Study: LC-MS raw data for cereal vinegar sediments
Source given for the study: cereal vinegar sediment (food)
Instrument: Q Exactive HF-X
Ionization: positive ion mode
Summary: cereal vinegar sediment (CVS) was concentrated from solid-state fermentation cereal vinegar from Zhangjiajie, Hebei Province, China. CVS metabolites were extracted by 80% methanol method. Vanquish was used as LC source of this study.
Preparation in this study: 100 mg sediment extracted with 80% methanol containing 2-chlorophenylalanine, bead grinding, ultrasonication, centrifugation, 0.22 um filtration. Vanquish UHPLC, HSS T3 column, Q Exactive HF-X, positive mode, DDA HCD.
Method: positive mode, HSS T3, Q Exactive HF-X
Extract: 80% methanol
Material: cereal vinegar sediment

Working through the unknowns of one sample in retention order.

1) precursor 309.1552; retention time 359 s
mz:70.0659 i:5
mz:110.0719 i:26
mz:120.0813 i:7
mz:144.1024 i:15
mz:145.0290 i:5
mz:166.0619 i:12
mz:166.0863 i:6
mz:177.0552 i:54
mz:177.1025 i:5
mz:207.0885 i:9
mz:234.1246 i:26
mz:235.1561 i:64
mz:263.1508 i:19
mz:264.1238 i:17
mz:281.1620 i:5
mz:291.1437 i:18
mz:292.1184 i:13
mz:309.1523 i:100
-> Losses from the precursor: CH2O2 to 263.1508, C2H2O3 to 235.1561, C2H5NO2 to 234.1246. Candidate ion formulas, none certain: C14H21N4O4+ (score 0.77, explains 94%). The first would be C14H20N4O4 as [M+H]+. If C14H21N4O4+: peaks explained: 281.1620 C13H21N4O3+, 263.1508 C13H19N4O2+, 235.1561 C12H19N4O+, 234.1246 C12H16N3O2+, 207.0885 C9H11N4O2+, 177.1025 C10H13N2O+, 177.0552 C10H9O3+, 166.0863 C9H12NO2+, 166.0619 C7H8N3O2+, 145.0290 C9H5O2+, 144.1024 C7H14NO2+, 120.0813 C8H10N+, 110.0719 C5H8N3+, 70.0659 C4H8N+.

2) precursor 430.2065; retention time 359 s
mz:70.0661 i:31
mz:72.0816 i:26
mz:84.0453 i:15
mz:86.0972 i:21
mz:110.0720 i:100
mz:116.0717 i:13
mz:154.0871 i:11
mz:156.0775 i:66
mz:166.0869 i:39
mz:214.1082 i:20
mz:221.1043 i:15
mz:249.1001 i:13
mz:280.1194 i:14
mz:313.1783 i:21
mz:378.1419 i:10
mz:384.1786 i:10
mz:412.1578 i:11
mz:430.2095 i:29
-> Fragments with one fitting formula: 156.0775 C6H10N3O2+, 154.0871 C8H12NO2+, 116.0717 C5H10NO2+, 110.0720 C5H8N3+, 86.0972 C5H12N+, 84.0453 C4H6NO+, 72.0816 C4H10N+, 70.0661 C4H8N+.

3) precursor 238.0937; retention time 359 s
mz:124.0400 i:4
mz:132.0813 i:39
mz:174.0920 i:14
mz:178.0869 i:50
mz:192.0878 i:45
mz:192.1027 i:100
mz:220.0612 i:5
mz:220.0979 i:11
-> Ion formula probably C9H12N5O3+. This spectrum alone may not be enough to confirm it. Much of the strong signal is not assigned to this ion.

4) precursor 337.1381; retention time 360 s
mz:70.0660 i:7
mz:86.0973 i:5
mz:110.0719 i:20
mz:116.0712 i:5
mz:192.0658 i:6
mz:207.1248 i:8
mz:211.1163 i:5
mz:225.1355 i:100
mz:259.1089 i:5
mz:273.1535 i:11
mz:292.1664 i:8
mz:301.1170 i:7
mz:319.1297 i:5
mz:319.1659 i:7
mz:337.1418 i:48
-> Ion formula probably C16H21N2O6+. A better scan would help confirm this.

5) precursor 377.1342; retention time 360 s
mz:70.0660 i:12 annotation:C4H8N+
mz:72.0817 i:8 annotation:C4H10N+
mz:86.0972 i:9 annotation:C5H12N+
mz:110.0716 i:5
mz:116.0713 i:6 annotation:C5H10NO2+
mz:120.0813 i:5 annotation:C8H10N+
mz:130.0865 i:5 annotation:C6H12NO2+
mz:213.1241 i:7 annotation:C10H17N2O3+
mz:215.1418 i:8
mz:216.1237 i:10
mz:287.1038 i:14 annotation:C15H15N2O4+
mz:293.1508 i:20 annotation:C15H21N2O4+
mz:311.1616 i:9
mz:341.1720 i:18
mz:359.1240 i:7
mz:359.1735 i:5
mz:360.1085 i:19 annotation:C18H18NO7+
mz:377.1347 i:100 annotation:precursor
-> Ion formula probably C18H21N2O7+. Confidence 0.74.

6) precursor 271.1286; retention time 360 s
mz:70.0659 i:13 annotation:C4H8N+
mz:72.0816 i:10 annotation:C4H10N+
mz:84.0452 i:10 annotation:C4H6NO+
mz:86.0973 i:13 annotation:C5H12N+
mz:116.0712 i:9 annotation:C5H10NO2+
mz:125.0240 i:33 annotation:C6H5O3+
mz:126.0557 i:13 annotation:C6H8NO2+
mz:126.0919 i:45 annotation:C7H12NO+
mz:128.1076 i:10 annotation:C7H14NO+
mz:144.1024 i:28 annotation:C7H14NO2+
mz:182.0816 i:10 annotation:C9H12NO3+
mz:207.1138 i:11 annotation:C11H15N2O2+
mz:211.1446 i:23
mz:212.1482 i:100
mz:225.1242 i:28 annotation:C11H17N2O3+
mz:253.1203 i:19 annotation:C12H17N2O4+
mz:254.1694 i:23
mz:271.1305 i:30 annotation:precursor
-> Ion formula probably C12H19N2O5+. A better scan would help confirm this. Confidence 0.83.

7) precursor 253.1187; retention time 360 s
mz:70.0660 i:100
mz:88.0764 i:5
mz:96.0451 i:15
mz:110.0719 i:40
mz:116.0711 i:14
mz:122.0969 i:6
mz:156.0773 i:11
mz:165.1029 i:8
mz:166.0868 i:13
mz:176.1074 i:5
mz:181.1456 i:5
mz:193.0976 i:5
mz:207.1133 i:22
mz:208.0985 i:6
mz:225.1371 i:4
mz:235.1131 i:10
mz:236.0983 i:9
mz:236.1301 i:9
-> Losses from the precursor: CH2O2 to 207.1133. Fragments with one fitting formula: 165.1029 C9H13N2O+, 122.0969 C8H12N+, 116.0711 C5H10NO2+, 110.0719 C5H8N3+, 96.0451 C5H6NO+, 70.0660 C4H8N+.

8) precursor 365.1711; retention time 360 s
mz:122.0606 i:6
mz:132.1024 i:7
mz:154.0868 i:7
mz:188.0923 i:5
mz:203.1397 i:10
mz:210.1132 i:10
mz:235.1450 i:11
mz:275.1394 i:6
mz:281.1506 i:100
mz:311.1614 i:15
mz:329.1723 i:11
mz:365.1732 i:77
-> Fragments with one fitting formula: 154.0868 C8H12NO2+, 132.1024 C6H14NO2+, 122.0606 C7H8NO+. Candidate ion formulas, none certain: C18H25N2O6+ (score 0.37, explains 94%).

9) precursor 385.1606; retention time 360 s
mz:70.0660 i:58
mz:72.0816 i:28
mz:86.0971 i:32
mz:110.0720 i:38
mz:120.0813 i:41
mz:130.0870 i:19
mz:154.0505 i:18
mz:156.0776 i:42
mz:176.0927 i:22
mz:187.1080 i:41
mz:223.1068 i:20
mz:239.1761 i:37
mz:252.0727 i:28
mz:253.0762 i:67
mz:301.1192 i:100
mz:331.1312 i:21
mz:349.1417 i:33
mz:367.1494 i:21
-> Losses from the precursor: 2 H2O to 349.1417, 3 H2O to 331.1312. Fragments with one fitting formula: 156.0776 C6H10N3O2+, 154.0505 C7H8NO3+, 130.0870 C6H12NO2+, 120.0813 C8H10N+, 110.0720 C5H8N3+, 86.0971 C5H12N+, 72.0816 C4H10N+, 70.0660 C4H8N+.

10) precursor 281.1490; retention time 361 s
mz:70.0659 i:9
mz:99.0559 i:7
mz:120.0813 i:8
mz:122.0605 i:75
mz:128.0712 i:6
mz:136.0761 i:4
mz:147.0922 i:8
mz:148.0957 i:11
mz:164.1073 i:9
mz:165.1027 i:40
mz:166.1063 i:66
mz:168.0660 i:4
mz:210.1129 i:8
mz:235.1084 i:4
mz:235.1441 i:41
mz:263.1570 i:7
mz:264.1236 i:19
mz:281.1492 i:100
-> Losses from the precursor: NH3 to 264.1236, CH2O2 to 235.1441. Fragments with one fitting formula: 168.0660 C8H10NO3+, 165.1027 C9H13N2O+, 147.0922 C9H11N2+, 136.0761 C8H10NO+, 128.0712 C6H10NO2+, 122.0605 C7H8NO+, 120.0813 C8H10N+, 99.0559 C4H7N2O+, 70.0659 C4H8N+.

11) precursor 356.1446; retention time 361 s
mz:70.0660 i:19 annotation:C4H8N+
mz:84.0452 i:15 annotation:C4H6NO+
mz:86.0973 i:6 annotation:C5H12N+
mz:116.0712 i:100 annotation:C5H10NO2+
mz:167.0824 i:4 annotation:C8H11N2O2+
mz:195.0771 i:12 annotation:C9H11N2O3+
mz:213.0878 i:8 annotation:C9H13N2O4+
mz:227.1033 i:5 annotation:C10H15N2O4+
mz:241.0826 i:5 annotation:C10H13N2O5+
-> Ion C15H22N3O7+, likely [M+H]+ of C15H21N3O7; structure open. Confidence 0.72.
Chance of each structure: 0.18 Glu-Glu-Pro, NC(CCC(=O)O)C(=O)NC(CCC(=O)O)C(=O)N1CCCC1C(=O)O as [M+H-H2O]+; 0.13 O=C(O)CCC(NC(=O)C1CCC(=O)N1)C(=O)N1CCCC1C(=O)O as [M+H]+ (in silico); 0.69 none of these

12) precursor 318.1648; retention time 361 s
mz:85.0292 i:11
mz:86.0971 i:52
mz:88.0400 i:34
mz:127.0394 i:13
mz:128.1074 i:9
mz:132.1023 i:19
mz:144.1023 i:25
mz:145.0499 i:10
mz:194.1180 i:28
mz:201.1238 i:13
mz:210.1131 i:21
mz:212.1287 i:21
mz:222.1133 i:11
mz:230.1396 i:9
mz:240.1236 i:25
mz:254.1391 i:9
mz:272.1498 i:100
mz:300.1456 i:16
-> Fragments with one fitting formula: 144.1023 C7H14NO2+, 132.1023 C6H14NO2+, 128.1074 C7H14NO+, 127.0394 C6H7O3+, 88.0400 C3H6NO2+, 86.0971 C5H12N+, 85.0292 C4H5O2+.

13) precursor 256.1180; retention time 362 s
mz:70.0659 i:50 annotation:C4H8N+
mz:123.0922 i:62
mz:124.0956 i:36
mz:125.0240 i:47 annotation:C6H5O3+
mz:130.0867 i:42 annotation:C6H12NO2+
mz:137.0712 i:37
mz:150.0553 i:49 annotation:C8H8NO2+
mz:168.0660 i:55 annotation:C8H10NO3+
mz:178.0868 i:69 annotation:C10H12NO2+
mz:179.0819 i:44
mz:196.0971 i:90 annotation:C10H14NO3+
mz:196.1166 i:48
mz:197.0924 i:39
mz:220.0974 i:50 annotation:C12H14NO3+
mz:238.1085 i:44 annotation:C12H16NO4+
mz:239.1035 i:37
mz:239.1398 i:68
mz:256.1185 i:100 annotation:precursor
-> Ion C12H18NO5+, likely [M+H]+ of C12H17NO5; structure open. Confidence 0.79.
Chance of each structure for C12H17NO5 [M+H]+: 0.38 Rubrobramide, CC(C)CC12NC(=O)C3(O)C(=O)CC(C)(OC13)O2; 0.04 CCC(C)C12NC(=O)C3(O)C(=O)CC(C)(OC31)O2; 0.58 none of these

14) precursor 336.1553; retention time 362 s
mz:86.0972 i:31 annotation:C5H12N+
mz:88.0400 i:20 annotation:C3H6NO2+
mz:127.0395 i:10 annotation:C6H7O3+
mz:128.1075 i:10 annotation:C7H14NO+
mz:132.1024 i:26 annotation:C6H14NO2+
mz:144.1023 i:20 annotation:C7H14NO2+
mz:193.0977 i:16 annotation:C10H13N2O2+
mz:194.1181 i:19 annotation:C11H16NO2+
mz:210.1131 i:19 annotation:C11H16NO3+
mz:212.1287 i:14 annotation:C11H18NO3+
mz:222.1134 i:11 annotation:C12H16NO3+
mz:230.1394 i:9
mz:240.1239 i:26 annotation:C12H18NO4+
mz:241.1192 i:14 annotation:C11H17N2O4+
mz:272.1500 i:100
mz:290.1610 i:16
mz:300.1459 i:28
mz:318.1560 i:65
-> Ion C16H22N3O5+, likely [M+H]+ of C16H21N3O5; structure open. A better scan would help confirm this. Confidence 0.79.
Chance of each structure for C16H21N3O5 [M+H]+: 0.27 Pro-Gly-Tyr, O=C(CNC(=O)C1CCCN1)NC(Cc1ccc(O)cc1)C(=O)O; 0.73 none of these

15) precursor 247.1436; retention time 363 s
mz:70.0660 i:4 annotation:C4H8N+
mz:72.0815 i:9 annotation:C4H10N+
mz:86.0972 i:15 annotation:C5H12N+
mz:102.0556 i:15 annotation:C4H8NO2+
mz:130.0655 i:4 annotation:C9H8N+
mz:132.1023 i:7 annotation:C6H14NO2+
mz:158.0605 i:18 annotation:C10H8NO+
mz:160.0762 i:6 annotation:C10H10NO+
mz:175.0872 i:6 annotation:C10H11N2O+
mz:201.1030 i:100 annotation:C12H13N2O+
mz:201.1238 i:13
mz:202.1059 i:5
mz:247.1451 i:83 annotation:precursor
-> Ion formula probably C14H19N2O2+. Confidence 0.52.
